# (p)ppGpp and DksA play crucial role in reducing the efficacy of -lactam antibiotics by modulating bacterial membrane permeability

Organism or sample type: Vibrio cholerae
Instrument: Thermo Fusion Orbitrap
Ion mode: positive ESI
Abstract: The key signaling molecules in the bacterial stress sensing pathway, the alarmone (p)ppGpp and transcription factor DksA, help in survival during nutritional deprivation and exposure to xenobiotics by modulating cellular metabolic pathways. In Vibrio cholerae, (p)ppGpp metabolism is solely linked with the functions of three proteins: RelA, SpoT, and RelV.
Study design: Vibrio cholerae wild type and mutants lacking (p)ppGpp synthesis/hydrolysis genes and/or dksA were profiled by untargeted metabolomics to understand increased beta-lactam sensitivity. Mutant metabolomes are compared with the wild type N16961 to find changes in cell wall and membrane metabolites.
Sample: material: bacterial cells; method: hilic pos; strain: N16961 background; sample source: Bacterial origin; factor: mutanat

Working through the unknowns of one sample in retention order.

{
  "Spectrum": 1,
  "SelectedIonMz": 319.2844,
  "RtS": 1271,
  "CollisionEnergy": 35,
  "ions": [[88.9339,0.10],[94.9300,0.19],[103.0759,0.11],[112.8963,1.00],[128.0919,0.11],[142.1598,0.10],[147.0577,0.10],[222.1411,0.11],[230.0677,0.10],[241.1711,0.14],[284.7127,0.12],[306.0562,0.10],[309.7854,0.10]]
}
Unknown. The spectrum may be mixed.

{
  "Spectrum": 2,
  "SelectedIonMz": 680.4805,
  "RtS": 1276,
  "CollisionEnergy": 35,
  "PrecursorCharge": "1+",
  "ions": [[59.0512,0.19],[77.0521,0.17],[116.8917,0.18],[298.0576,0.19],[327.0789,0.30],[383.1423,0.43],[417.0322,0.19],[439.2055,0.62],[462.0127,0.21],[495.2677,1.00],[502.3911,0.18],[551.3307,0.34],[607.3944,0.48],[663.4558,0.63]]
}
Losses from the precursor: NH3 to 663.4558. Peaks explained: 663.4558 C42H64O4P+, 495.2677 C30H40O4P+, 439.2055 C26H32O4P+. [M+NH4]+ of C42H63O4P; best candidate, uncertain: Tris(2,4-di-tert-butylphenyl)phosphate, CC(C)(C)c1ccc(OP(=O)(Oc2ccc(C(C)(C)C)cc2C(C)(C)C)Oc2ccc(C(C)(C)C)cc2C(C)(C)C)c(C(C)(C)C)c1. Confidence 0.50.
Ranked candidates for C42H63O4P [M+NH4]+: Tris(2,4-di-tert-butylphenyl)phosphate, CC(C)(C)c1ccc(OP(=O)(Oc2ccc(C(C)(C)C)cc2C(C)(C)C)Oc2ccc(C(C)(C)C)cc2C(C)(C)C)c(C(C)(C)C)c1: 0.50; not listed: 0.50

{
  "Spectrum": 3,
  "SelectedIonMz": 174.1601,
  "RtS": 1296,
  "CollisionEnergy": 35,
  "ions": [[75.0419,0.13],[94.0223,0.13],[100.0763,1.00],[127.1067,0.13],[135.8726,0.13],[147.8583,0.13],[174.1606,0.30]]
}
C8H20N3O+; most likely C8H19N3O as [M+H]+. No structure assigned. Class: Carboxylic acids and derivatives. This scan alone may not settle the call. Confidence 0.91.
Ranked candidates for C8H19N3O [M+H]+: N-[3-(3-aminopropylamino)propyl]acetamide, CC(=O)NCCCNCCCN: 0.42; not listed: 0.58

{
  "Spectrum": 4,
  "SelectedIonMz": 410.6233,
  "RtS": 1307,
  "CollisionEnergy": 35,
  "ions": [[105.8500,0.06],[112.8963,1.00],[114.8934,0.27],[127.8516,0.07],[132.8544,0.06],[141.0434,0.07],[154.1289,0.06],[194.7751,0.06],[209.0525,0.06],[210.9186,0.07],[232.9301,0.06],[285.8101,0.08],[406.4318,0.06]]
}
Likely inorganic or metal-containing ion. Confidence 0.65.

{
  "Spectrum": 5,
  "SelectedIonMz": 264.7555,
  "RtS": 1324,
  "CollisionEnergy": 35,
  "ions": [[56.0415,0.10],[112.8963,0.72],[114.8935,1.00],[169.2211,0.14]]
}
Likely inorganic or metal-containing ion. Confidence 0.65.

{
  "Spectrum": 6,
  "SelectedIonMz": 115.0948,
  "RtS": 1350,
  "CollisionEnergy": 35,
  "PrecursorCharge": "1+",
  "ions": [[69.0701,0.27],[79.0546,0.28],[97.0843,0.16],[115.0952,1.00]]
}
Losses from the precursor: H2O to 97.0843. The ion is C6H12NO+. What was isolated is the M+1 isotope of that ion. Confidence 0.98. The spectrum may be mixed.
